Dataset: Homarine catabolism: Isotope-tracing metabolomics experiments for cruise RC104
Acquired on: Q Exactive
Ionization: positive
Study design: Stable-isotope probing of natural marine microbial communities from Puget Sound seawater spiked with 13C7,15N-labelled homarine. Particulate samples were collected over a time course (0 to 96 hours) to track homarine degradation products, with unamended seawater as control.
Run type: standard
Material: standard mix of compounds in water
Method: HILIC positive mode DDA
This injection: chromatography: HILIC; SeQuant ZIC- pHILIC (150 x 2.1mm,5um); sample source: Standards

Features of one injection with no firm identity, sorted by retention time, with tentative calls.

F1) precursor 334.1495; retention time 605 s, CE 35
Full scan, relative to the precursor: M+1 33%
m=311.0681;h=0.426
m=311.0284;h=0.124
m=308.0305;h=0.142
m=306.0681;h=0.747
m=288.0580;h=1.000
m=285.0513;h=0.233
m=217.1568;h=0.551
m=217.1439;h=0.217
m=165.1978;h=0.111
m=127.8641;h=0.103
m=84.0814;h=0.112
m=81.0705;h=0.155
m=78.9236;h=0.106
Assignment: Small ions: 84.0814 C5H10N+, 81.0705 C6H9+. No formula scored well. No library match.

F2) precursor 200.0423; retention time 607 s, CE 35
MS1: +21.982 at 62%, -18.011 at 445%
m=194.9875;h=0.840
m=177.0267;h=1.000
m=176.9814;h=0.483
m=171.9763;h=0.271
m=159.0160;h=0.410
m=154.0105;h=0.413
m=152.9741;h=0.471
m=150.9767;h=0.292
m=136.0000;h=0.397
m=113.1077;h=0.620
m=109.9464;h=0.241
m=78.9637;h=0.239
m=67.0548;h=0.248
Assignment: No formula scored well. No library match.

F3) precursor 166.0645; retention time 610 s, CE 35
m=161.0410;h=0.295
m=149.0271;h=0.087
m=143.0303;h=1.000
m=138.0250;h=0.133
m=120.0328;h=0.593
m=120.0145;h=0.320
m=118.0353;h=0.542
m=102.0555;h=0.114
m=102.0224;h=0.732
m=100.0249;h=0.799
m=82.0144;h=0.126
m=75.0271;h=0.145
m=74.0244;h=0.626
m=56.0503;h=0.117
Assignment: Small ions: 102.0555 C4H8NO2+. No formula scored well. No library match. The spectrum may be mixed.

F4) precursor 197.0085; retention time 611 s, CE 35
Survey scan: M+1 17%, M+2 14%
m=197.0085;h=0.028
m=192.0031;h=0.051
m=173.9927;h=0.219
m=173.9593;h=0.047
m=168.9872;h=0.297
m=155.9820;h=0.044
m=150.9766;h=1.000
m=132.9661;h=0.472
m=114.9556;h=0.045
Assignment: Likely inorganic or metal-containing ion.

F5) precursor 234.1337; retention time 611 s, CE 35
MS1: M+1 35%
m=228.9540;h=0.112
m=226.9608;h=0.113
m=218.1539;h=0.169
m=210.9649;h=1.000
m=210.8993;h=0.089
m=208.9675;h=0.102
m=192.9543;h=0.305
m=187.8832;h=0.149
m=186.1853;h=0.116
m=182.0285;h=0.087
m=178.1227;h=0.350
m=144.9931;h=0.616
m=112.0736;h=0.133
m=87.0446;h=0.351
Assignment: Small ions: 87.0446 C4H7O2+. No formula scored well. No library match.

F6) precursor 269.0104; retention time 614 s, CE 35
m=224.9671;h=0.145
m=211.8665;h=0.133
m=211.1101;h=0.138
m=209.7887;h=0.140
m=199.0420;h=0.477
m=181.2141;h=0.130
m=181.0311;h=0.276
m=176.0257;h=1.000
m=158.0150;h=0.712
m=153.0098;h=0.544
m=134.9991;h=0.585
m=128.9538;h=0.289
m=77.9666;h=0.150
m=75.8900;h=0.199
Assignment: Likely metal adduct ion.

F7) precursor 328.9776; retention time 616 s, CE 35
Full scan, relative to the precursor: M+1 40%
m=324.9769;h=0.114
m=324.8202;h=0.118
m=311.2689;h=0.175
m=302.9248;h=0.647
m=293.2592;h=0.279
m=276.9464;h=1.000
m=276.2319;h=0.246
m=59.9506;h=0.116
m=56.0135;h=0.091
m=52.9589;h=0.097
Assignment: Likely inorganic or metal-containing ion.

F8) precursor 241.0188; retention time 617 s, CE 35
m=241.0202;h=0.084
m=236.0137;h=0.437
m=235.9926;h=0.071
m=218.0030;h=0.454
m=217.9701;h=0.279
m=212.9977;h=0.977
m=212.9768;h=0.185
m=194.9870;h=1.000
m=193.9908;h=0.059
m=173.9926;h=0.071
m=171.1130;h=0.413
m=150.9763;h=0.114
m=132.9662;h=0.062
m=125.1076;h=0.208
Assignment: No formula scored well. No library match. The spectrum may be mixed.

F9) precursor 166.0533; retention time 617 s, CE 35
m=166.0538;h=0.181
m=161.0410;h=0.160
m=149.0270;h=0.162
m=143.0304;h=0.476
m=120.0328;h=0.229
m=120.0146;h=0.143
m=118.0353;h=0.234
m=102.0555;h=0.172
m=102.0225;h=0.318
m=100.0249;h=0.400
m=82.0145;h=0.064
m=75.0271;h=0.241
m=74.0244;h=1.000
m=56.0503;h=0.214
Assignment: The ion is C5H12NO3S+. Another ion of the same compound would help confirm this. The spectrum may be mixed.

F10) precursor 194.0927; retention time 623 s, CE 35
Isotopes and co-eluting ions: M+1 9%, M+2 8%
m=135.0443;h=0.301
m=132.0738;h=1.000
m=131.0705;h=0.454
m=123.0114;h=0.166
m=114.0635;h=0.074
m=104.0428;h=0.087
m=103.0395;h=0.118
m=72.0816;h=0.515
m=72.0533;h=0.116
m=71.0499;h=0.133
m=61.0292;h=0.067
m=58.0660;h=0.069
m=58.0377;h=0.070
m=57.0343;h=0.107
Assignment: The ion is C8H17O3S+. What was isolated is the M+1 isotope of that ion.

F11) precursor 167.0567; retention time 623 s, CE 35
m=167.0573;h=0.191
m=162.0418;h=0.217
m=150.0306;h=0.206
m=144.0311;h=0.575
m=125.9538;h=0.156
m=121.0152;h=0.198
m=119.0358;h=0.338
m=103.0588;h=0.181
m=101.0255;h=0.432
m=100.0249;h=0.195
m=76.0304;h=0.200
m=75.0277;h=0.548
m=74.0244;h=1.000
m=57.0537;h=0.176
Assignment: The ion is C5H12NO3S+. What was isolated is the M+1 isotope of that ion. The spectrum may be mixed.

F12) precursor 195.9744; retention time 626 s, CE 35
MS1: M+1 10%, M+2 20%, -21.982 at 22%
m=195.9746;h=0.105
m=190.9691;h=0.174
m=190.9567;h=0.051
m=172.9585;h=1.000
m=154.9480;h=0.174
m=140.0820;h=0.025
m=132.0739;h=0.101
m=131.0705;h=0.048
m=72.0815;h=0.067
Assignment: Likely inorganic or metal-containing ion.

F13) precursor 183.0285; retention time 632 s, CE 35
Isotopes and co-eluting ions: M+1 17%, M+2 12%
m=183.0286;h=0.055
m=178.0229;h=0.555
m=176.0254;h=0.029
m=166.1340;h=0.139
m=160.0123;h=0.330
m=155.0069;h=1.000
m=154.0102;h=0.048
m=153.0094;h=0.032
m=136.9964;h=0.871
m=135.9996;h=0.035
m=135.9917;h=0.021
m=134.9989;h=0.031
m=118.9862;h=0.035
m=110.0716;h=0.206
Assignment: No formula scored well. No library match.

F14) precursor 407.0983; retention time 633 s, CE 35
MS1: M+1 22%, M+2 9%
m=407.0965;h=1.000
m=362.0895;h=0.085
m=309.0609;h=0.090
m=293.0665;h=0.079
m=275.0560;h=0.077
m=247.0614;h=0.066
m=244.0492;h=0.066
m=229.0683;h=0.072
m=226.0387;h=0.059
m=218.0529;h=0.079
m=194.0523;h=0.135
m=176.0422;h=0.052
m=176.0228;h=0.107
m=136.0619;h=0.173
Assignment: Neutral losses: C5H8O4 to 275.0560. Small ions: 136.0619 C5H6N5+. Commonly read as 136.0619 (protonated adenine), though other structures fit. No formula scored well. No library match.

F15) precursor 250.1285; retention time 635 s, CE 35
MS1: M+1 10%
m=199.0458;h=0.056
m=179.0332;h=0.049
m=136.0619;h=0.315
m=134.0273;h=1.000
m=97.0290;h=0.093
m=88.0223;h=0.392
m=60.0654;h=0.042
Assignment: Small ions: 136.0619 C5H6N5+. Commonly read as 136.0619 (protonated adenine), though other structures fit. No formula scored well. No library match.

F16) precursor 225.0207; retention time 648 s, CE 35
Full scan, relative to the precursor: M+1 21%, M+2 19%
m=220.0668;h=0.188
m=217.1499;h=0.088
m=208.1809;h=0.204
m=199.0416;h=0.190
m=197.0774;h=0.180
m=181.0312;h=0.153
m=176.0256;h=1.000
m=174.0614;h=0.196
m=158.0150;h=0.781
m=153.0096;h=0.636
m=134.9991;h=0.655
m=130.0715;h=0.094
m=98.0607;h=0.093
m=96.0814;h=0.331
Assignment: Neutral losses: CO2 to 181.0312. No formula scored well. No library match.

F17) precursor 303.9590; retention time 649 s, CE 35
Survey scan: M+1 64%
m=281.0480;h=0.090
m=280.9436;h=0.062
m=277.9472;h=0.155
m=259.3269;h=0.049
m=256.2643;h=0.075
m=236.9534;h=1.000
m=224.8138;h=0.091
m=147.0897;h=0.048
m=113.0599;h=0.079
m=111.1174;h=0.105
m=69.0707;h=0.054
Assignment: Likely inorganic or metal-containing ion.

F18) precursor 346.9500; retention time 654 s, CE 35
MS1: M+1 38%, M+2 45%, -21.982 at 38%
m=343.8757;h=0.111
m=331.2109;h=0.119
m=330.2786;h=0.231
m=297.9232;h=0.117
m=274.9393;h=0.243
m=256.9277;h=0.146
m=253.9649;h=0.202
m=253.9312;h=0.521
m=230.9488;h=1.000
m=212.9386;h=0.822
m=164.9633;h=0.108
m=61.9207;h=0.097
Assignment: Likely inorganic or metal-containing ion.

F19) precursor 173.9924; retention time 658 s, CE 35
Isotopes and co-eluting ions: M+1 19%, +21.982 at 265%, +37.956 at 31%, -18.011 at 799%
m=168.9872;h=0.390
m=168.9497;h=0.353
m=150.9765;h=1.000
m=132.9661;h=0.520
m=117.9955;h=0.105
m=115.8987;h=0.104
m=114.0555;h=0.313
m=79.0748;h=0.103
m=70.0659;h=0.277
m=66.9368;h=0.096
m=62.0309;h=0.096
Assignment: Likely inorganic or metal-containing ion.

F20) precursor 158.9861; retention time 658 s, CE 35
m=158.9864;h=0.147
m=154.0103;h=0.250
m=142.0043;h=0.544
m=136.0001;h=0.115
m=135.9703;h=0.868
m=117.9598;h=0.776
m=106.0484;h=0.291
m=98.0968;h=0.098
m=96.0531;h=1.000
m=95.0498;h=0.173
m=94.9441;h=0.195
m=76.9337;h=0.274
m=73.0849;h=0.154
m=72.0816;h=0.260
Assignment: No formula scored well. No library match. The spectrum may be mixed.

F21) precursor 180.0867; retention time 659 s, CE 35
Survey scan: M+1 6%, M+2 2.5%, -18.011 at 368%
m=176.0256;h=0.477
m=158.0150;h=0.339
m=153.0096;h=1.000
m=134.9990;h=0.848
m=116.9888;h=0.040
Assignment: Ion formula probably C6H14NO5+. Much of the strong signal is not assigned to this ion.

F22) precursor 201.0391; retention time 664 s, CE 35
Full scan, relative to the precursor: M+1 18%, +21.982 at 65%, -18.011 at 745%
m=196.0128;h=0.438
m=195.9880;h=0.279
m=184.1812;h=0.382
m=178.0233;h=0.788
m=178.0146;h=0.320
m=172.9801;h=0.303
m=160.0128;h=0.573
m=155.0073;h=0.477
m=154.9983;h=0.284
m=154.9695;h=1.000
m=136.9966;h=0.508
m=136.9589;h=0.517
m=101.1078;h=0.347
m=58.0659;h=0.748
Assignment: Neutral losses: C2H6O to 154.9983. No formula scored well. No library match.

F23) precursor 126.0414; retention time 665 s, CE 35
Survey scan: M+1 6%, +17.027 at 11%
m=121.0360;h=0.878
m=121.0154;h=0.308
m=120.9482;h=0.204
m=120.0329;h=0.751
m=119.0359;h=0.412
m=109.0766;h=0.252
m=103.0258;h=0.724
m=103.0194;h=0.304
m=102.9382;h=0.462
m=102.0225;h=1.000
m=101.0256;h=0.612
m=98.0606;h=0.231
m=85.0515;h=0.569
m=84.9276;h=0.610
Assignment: No formula scored well. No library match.

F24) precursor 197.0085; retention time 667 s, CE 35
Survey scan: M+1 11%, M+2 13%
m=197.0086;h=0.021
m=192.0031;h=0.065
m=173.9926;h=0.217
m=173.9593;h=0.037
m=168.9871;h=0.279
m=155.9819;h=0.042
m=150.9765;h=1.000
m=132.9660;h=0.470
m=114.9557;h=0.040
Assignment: Likely inorganic or metal-containing ion.

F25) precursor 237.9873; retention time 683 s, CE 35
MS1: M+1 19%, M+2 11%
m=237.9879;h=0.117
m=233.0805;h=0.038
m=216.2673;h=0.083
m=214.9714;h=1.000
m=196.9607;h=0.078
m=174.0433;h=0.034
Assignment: Likely inorganic or metal-containing ion.

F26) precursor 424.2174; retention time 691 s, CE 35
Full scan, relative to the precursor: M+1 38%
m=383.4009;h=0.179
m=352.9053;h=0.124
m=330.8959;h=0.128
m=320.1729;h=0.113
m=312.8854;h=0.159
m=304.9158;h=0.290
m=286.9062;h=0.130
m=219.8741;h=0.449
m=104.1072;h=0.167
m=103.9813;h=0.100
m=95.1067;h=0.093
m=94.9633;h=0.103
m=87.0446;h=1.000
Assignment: Small ions: 104.1072 C5H14NO+, 87.0446 C4H7O2+. Commonly read as 104.1072 (choline), though other structures fit. No formula scored well. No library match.

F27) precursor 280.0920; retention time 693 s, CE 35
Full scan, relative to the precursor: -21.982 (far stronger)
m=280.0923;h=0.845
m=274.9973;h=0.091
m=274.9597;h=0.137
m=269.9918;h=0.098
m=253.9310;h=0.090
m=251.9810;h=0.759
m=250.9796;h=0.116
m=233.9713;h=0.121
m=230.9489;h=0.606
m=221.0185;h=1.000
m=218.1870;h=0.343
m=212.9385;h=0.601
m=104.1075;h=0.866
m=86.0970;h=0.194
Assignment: [M+Na]+ of C8H20NO6P; best candidate, uncertain: Glycero-3-phosphocholine, C[N+](C)(C)CCOP(=O)([O-])OCC(O)CO.

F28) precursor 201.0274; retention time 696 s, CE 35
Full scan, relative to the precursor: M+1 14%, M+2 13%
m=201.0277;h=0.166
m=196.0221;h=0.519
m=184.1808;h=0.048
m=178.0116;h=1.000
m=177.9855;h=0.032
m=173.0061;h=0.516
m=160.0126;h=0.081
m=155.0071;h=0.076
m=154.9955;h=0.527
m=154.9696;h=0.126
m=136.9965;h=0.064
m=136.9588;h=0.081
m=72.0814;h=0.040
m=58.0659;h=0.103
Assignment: Likely magnesium adduct ion: MgC6H10N2O2Cl+.

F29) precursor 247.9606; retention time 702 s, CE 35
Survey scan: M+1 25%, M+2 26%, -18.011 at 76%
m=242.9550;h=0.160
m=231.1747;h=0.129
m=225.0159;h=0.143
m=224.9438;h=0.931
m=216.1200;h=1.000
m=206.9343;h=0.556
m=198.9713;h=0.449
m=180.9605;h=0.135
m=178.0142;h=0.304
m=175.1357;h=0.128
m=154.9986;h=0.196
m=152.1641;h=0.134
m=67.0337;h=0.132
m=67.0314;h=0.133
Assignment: Likely inorganic or metal-containing ion. A better scan would help confirm this.
